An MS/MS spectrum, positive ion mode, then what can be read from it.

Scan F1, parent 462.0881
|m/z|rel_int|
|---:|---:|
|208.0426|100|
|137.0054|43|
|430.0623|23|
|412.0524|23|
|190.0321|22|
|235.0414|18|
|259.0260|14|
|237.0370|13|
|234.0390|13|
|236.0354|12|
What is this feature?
Best ion formula, uncertain: C21H21ClN3O5S+. (p = 0.81). Retention time: 278 s.
Peaks: m/z 137.0054 C7H5OS+ | m/z 190.0321 C10H8NOS+ | m/z 208.0426 C10H10NO2S+ | m/z 234.0390 C11H8NO5+ | m/z 237.0370 C15H9OS+ | m/z 259.0260 C13H8ClN2O2+ | m/z 412.0524 C20H15ClN3O3S+ (CH6O2 lost) | m/z 430.0623 C20H17ClN3O4S+ (CH4O lost)

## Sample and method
Organism or sample type: Pseudomonas
Mass spectrometer: Q Exactive
Study design: Bioactivity-guided fractionation of a crude Pseudomonas extract. The extract was separated by solid-phase extraction steps and numbered fractions, which were analysed by LC-MS/MS.
Sample: fraction: 3
Project: Fractions Pseudomonas
Accession: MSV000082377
